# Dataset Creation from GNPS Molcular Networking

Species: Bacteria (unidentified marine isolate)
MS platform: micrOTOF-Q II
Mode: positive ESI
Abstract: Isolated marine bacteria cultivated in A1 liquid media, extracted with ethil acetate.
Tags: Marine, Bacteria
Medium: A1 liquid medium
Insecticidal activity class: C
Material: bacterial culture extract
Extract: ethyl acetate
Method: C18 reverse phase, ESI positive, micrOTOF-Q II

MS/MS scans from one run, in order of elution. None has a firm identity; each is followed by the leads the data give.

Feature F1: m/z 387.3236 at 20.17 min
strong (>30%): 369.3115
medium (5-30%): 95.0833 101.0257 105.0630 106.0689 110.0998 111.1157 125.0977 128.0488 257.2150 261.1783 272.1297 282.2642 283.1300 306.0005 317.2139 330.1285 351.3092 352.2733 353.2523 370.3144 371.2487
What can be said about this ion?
Neutral losses: H2O to 369.3115. Candidate ion formulas, none certain: C26H43O2+ (score 0.57, explains 26%); C21H43N2O4+ (score 0.32, explains 52%). If C26H43O2+: fragments: 369.3115 C26H41O+, 111.1157 C8H15+, 95.0833 C7H11+. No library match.

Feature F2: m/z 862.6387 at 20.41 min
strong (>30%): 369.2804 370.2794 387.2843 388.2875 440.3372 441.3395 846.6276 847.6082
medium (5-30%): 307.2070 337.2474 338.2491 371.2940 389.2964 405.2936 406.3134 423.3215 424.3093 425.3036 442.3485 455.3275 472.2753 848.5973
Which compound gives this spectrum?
Ion formula C50H88NO10+; adduct and structure open. Likely class: Steroids and steroid derivatives. Another ion of the same compound would help confirm this.
Annotated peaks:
- 337.2474 C24H33O+
- 369.2804 C25H37O2+
- 371.2940 C25H39O2+
- 387.2843 C25H39O3+
- 405.2936 C25H41O4+
- 423.3215 C29H43O2+
- 425.3036 C28H41O3+
- 440.3372 C25H46NO5+
- 455.3275 C33H43O+

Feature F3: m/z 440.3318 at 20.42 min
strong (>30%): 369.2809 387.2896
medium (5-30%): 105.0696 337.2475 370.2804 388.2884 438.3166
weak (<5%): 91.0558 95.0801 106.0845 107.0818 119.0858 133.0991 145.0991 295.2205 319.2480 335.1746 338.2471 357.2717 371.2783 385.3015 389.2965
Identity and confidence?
Likely Cholic Acid, Methyl Ester, COC(=O)CCC(C)C1CCC2C3C(O)CC4CC(O)CCC4(C)C3CC(O)C12C or a close isomer (C25H42O5, [M+NH4]+).
Chance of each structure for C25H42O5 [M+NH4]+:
- Homocholic acid, CC(CCCC(=O)O)C1CCC2C3C(O)CC4CC(O)CCC4(C)C3CC(O)C12C (7%)
- 7-Methyl-cholic acid, CC(CCC(=O)O)C1CCC2C3C(CC(O)C12C)C1(C)CCC(O)CC1CC3(C)O (6%)
- Cholic Acid, Methyl Ester, COC(=O)CCC(C)C1CCC2C3C(O)CC4CC(O)CCC4(C)C3CC(O)C12C (6%)
- COC(=O)CCC(C)C1CC(O)C2C3C(O)CC4CC(O)CCC4(C)C3CCC12C (4%)
- not listed (77%)
Annotated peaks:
- 105.0696 C8H9+
- 319.2480 C17H35O5+ loss of C8H11N
- 337.2475 C24H33O+ loss of CH13NO4
- 369.2809 C25H37O2+ loss of H9NO3
- 387.2896 C25H39O3+ loss of 2 H2O + NH3

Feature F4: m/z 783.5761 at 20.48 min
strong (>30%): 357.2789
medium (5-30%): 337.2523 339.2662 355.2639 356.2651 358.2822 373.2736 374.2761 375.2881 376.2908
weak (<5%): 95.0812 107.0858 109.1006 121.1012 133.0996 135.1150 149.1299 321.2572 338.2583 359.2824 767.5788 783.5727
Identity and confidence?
Tentatively CC(CCC(=O)O)C1CCC2C3C(O)CC4CC(OC(=O)CCC(C)C5CCC6C7C(O)CC8CC(O)CCC8(C)C7CC(O)C56C)CCC4(C)C3CCC12C or a related isomer (C48H78O8, [M+H]+).
Chance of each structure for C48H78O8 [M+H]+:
- CC(CCC(=O)O)C1CCC2C3C(O)CC4CC(OC(=O)CCC(C)C5CCC6C7C(O)CC8CC(O)CCC8(C)C7CC(O)C56C)CCC4(C)C3CCC12C (35%)
- CC(CCC(=O)OC1CCC2(C)C(C1)CC(O)C1C2CC(O)C2(C)C(C(C)CCC(=O)O)CCC12)C1CCC2C3CCC4CC(O)CCC4(C)C3CC(O)C12C (10%)
- CC(CCC(=O)OC1CCC2(C)C(C1)CC(O)C1C2CC(O)C2(C)C(C(C)CCC(=O)O)CCC12)C1CCC2C3C(O)CC4CC(O)CCC4(C)C3CCC12C (7%)
- not listed (48%)
Annotated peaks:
- 337.2523 C24H33O+
- 339.2662 C24H35O+
- 355.2639 C24H35O2+
- 357.2789 C24H37O2+
- 373.2736 C24H37O3+
- 375.2881 C24H39O3+
- 783.5727 precursor

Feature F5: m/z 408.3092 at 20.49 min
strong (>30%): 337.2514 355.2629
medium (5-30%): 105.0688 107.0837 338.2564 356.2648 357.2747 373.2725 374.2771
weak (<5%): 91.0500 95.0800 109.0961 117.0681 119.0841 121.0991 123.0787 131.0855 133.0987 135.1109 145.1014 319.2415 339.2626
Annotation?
Ion C24H42NO4+, likely [M+NH4]+ of C24H38O4; structure open. Likely class: Steroids and steroid derivatives.
Chance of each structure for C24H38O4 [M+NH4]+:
- 3a,7k-chenodeoxy-cholic-acid, CC(CCC(=O)O)C1CCC2C3C(=O)CC4CC(O)CCC4(C)C3CCC12C (30%)
- 12alpha-hydroxy-3-oxo-5beta-cholan-24-oate, CC(CCC(=O)O)C1CCC2C3CCC4CC(=O)CCC4(C)C3CC(O)C12C (17%)
- CC(CCC(=O)O)C1CCC2C3CC(=O)C4CC(O)CCC4(C)C3CCC12C (5%)
- not listed (48%)
Annotated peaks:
- 105.0688 C8H9+
- 107.0837 C8H11+
- 119.0841 C9H11+
- 337.2514 C24H33O+ loss of H9NO3
- 355.2629 C24H35O2+ loss of 2 H2O + NH3
- 373.2725 C24H37O3+ loss of H2O + NH3

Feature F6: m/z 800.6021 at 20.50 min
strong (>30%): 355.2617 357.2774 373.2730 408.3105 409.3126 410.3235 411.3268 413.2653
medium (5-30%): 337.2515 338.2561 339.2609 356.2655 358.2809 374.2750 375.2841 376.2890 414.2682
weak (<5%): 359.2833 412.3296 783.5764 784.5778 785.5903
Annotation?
Ion formula probably C48H82NO8+.
Annotated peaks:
- 337.2515 C24H33O+
- 338.2561 C16H36NO6+
- 355.2617 C24H35O2+
- 357.2774 C24H37O2+
- 373.2730 C24H37O3+
- 375.2841 C24H39O3+
- 408.3105 C24H42NO4+
- 410.3235 C24H44NO4+
- 413.2653 C26H37O4+

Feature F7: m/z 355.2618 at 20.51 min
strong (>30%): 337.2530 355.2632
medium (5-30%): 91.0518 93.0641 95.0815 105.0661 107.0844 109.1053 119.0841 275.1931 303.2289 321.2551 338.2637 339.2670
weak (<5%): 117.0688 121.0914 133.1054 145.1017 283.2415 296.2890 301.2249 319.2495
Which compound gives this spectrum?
Ion formula C24H35O2+; adduct and structure open. Possibly formed in the source.

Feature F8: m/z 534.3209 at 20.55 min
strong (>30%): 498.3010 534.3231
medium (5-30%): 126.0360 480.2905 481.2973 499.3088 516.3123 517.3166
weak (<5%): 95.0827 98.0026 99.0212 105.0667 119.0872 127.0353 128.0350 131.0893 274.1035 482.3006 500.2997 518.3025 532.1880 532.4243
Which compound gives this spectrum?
Ion formula probably C30H48NO5S+.
Chance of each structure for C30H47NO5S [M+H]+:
- Cc1ncsc1CCOC(=O)CCC(C)C1CCC2C3C(O)CC4CC(O)CCC4(C)C3CC(O)C12C (in silico) (15%)
- not listed (85%)
Annotated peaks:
- 126.0360 C6H8NS+
- 128.0350 C5H6NO3+
- 480.2905 C30H42NO2S+ loss of 3 H2O
- 481.2973 C27H45O5S+ loss of C3H3N
- 498.3010 C30H44NO3S+ loss of 2 H2O
- 516.3123 C30H46NO4S+ loss of H2O
- 534.3231 precursor

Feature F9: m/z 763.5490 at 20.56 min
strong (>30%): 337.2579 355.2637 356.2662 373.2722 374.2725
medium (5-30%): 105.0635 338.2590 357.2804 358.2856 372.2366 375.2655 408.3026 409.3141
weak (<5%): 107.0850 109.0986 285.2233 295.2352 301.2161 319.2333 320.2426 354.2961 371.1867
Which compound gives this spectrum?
Ion C48H75O7+, likely [M+H]+ of C48H74O7; structure open. Likely class: Steroids and steroid derivatives.
Annotated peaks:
- 301.2161 C20H29O2+
- 337.2579 C17H37O6+
- 355.2637 C24H35O2+
- 357.2804 C24H37O2+
- 371.1867 C22H27O5+
- 373.2722 C24H37O3+
- 375.2655 C27H35O+
- 409.3141 C21H45O7+

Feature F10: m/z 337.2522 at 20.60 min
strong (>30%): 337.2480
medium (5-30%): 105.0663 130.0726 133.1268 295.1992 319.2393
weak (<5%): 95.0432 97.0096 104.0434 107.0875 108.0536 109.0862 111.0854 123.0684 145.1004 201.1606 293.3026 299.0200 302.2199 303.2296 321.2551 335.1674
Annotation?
Neutral losses: H2O to 319.2393. Candidate ion formulas, none certain: C19H33N2O3+ (score 0.16, explains 55%). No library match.

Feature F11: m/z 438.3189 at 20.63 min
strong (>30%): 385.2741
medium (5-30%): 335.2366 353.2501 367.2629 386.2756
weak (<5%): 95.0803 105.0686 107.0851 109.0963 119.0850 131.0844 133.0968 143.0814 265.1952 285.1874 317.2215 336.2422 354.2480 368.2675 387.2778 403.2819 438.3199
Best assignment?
Tentatively COC(=O)CCC(C)C1CCC2C3C(O)CC4CC(=O)CCC4(C)C3CC(O)C12C (C25H40O5, [M+NH4]+). Likely class: Steroids and steroid derivatives.
Chance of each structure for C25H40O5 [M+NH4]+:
- COC(=O)CCC(C)C1CCC2C3C(O)CC4CC(=O)CCC4(C)C3CC(O)C12C (54%)
- not listed (46%)
Annotated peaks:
- 335.2366 C24H31O+ loss of CH13NO4
- 353.2501 C24H33O2+ loss of CH11NO3
- 367.2629 C25H35O2+ loss of H9NO3
- 385.2741 C25H37O3+ loss of 2 H2O + NH3
- 438.3199 precursor

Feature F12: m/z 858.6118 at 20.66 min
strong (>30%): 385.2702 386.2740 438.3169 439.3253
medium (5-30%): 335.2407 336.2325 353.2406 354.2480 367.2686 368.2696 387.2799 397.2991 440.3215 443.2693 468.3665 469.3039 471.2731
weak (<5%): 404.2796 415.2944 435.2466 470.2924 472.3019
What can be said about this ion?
Ion C50H84NO10+, likely [2M+NH4]+ of C25H40O5; structure open. Likely class: Steroids and steroid derivatives. Another ion of the same compound would help confirm this.
Annotated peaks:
- 335.2407 C17H35O6+
- 354.2480 C16H36NO7+
- 367.2686 C18H39O7+
- 385.2702 C25H37O3+
- 404.2796 C24H38NO4+
- 415.2944 C30H39O+
- 435.2466 C28H35O4+
- 439.3253 C22H47O8+
- 443.2693 C34H35+
- 468.3665 C27H50NO5+
- 471.2731 C28H39O6+
- 472.3019 C28H42NO5+

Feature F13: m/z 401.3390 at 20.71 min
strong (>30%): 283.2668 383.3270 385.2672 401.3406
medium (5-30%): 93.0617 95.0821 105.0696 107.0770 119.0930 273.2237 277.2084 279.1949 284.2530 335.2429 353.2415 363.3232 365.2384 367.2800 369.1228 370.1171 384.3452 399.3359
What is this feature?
Ion formula probably C27H45O2+. A better scan would help confirm this. Much of the strong signal is not assigned to this ion.

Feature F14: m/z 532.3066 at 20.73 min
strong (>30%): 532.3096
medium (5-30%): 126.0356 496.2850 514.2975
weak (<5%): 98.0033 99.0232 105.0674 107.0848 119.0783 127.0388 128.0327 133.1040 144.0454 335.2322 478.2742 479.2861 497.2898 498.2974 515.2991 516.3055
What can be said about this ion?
Neutral losses: H2O to 514.2975, 2 H2O to 496.2850. Candidate ion formulas, none certain: C28H47NNaO5S+ (score 0.14, explains 97%). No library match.

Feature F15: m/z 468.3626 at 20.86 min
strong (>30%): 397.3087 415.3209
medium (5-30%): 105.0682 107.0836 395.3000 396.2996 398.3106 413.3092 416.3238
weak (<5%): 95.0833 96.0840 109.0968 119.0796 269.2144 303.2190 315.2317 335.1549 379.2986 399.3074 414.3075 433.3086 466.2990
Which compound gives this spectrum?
Ion formula probably C27H50NO5+. A better scan would help confirm this.
Annotated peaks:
- 95.0833 C7H11+
- 105.0682 C8H9+
- 107.0836 C8H11+
- 379.2986 C27H39O+ loss of H11NO4
- 397.3087 C27H41O2+ loss of H9NO3
- 415.3209 C27H43O3+ loss of 2 H2O + NH3

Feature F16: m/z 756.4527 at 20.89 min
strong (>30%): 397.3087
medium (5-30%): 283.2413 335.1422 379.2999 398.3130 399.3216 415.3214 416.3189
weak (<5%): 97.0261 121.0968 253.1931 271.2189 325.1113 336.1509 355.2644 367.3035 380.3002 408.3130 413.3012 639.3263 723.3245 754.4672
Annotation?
Tentatively Melongoside F, CC1CCC2(OC1)OC1CC3C4CC=C5CC(OC6OC(CO)C(O)C(O)C6OC6OC(CO)C(O)C(O)C6O)CCC5(C)C4CCC3(C)C1C2C or a related isomer (C39H62O13, [M+NH4]+). Likely class: Steroids and steroid derivatives.
Chance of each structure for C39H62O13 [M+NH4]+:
- Melongoside F, CC1CCC2(OC1)OC1CC3C4CC=C5CC(OC6OC(CO)C(O)C(O)C6OC6OC(CO)C(O)C(O)C6O)CCC5(C)C4CCC3(C)C1C2C (28%)
- Funkioside C, CC1CCC2(OC1)OC1CC3C4CC=C5CC(OC6OC(CO)C(OC7OC(CO)C(O)C(O)C7O)C(O)C6O)CCC5(C)C4CCC3(C)C1C2C (25%)
- CC1CCC2(OC1)OC1CC3C4CC=C5CC(OC6OC(CO)C(O)C(OC7OC(CO)C(O)C(O)C7O)C6O)CCC5(C)C4CCC3(C)C1C2C (18%)
- not listed (29%)
Annotated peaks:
- 283.2413 C21H31+
- 335.1422 C25H19O+
- 397.3087 C27H41O2+
- 399.3216 C27H43O2+
- 416.3189 C26H42NO3+

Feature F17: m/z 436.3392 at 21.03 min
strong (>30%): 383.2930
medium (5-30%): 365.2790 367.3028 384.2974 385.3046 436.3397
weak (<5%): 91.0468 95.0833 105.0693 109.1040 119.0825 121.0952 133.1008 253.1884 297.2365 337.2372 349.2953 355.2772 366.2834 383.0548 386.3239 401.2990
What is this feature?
Ion C26H46NO4+, likely [M+NH4]+ of C26H42O4; structure open.
Annotated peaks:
- 105.0693 C8H9+
- 365.2790 C26H37O+ loss of H9NO3
- 383.2930 C26H39O2+ loss of 2 H2O + NH3
- 436.3397 precursor

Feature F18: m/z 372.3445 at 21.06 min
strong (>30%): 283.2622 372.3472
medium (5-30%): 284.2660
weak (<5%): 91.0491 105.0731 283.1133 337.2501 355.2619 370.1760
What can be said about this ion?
Ion formula probably C22H46NO3+. A better scan would help confirm this.
Annotated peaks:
- 283.2622 C18H35O2+ loss of C4H11NO

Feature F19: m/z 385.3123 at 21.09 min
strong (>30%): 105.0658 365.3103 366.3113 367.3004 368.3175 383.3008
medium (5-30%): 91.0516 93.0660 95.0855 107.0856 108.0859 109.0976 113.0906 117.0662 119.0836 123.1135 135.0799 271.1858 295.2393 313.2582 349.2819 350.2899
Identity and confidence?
Neutral losses: H2O to 367.3004. By mass alone: 107.0856 C8H11+. No formula scored well. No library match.

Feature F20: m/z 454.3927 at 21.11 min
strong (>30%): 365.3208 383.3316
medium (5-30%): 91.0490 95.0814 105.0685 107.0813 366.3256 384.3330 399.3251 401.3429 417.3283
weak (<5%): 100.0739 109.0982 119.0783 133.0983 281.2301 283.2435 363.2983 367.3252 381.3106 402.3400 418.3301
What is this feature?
Tentatively 5beta-cholestane-3alpha,7alpha,12alpha,26-tetrol, CC(CO)CCCC(C)C1CCC2C3C(O)CC4CC(O)CCC4(C)C3CC(O)C12C or a related isomer (C27H48O4, [M+NH4]+). Likely class: Steroids and steroid derivatives.
Chance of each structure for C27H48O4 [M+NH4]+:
- Cholestane-3,7,12,25-tetrol, CC(CCCC(C)(C)O)C1CCC2C3C(O)CC4CC(O)CCC4(C)C3CC(O)C12C (8%)
- 5beta-Cholestane-3alpha,7alpha,12alpha,23-tetrol, CC(C)CC(O)CC(C)C1CCC2C3C(O)CC4CC(O)CCC4(C)C3CC(O)C12C (5%)
- 5beta-cholestane-3alpha,7alpha,12alpha,24-tetrol, CC(C)C(O)CCC(C)C1CCC2C3C(O)CC4CC(O)CCC4(C)C3CC(O)C12C (4%)
- 5beta-cholestane-3alpha,7alpha,12alpha,26-tetrol, CC(CO)CCCC(C)C1CCC2C3C(O)CC4CC(O)CCC4(C)C3CC(O)C12C (3%)
- not listed (80%)
Annotated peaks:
- 105.0685 C8H9+
- 365.3208 C27H41+ loss of H11NO4
- 383.3316 C27H43O+ loss of H9NO3
- 401.3429 C27H45O2+ loss of 2 H2O + NH3

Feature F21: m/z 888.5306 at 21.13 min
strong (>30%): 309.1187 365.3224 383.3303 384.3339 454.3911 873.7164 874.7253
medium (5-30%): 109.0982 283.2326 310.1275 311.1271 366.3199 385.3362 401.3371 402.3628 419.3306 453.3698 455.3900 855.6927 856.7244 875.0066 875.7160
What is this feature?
Ion formula probably C45H78NO16+.
Annotated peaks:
- 309.1187 C12H21O9+
- 310.1275 C15H20NO6+
- 311.1271 C19H19O4+
- 365.3224 C27H41+
- 383.3303 C27H43O+
- 401.3371 C27H45O2+
- 453.3698 C31H49O2+
- 454.3911 C27H52NO4+
- 455.3900 C31H51O2+

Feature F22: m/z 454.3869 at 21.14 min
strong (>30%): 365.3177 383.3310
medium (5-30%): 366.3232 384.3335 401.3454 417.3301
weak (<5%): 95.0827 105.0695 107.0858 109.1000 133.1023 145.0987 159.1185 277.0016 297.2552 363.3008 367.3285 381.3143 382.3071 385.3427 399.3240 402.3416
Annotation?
Tentatively 5beta-cholestane-3alpha,7alpha,12alpha,26-tetrol, CC(CO)CCCC(C)C1CCC2C3C(O)CC4CC(O)CCC4(C)C3CC(O)C12C or a related isomer (C27H48O4, [M+NH4]+). Likely class: Steroids and steroid derivatives.
Chance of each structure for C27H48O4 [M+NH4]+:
- Cholestane-3,7,12,25-tetrol, CC(CCCC(C)(C)O)C1CCC2C3C(O)CC4CC(O)CCC4(C)C3CC(O)C12C (8%)
- 5beta-Cholestane-3alpha,7alpha,12alpha,23-tetrol, CC(C)CC(O)CC(C)C1CCC2C3C(O)CC4CC(O)CCC4(C)C3CC(O)C12C (5%)
- 5beta-cholestane-3alpha,7alpha,12alpha,24-tetrol, CC(C)C(O)CCC(C)C1CCC2C3C(O)CC4CC(O)CCC4(C)C3CC(O)C12C (4%)
- 5beta-cholestane-3alpha,7alpha,12alpha,26-tetrol, CC(CO)CCCC(C)C1CCC2C3C(O)CC4CC(O)CCC4(C)C3CC(O)C12C (3%)
- not listed (80%)
Annotated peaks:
- 107.0858 C8H11+
- 365.3177 C27H41+ loss of H11NO4
- 383.3310 C27H43O+ loss of H9NO3
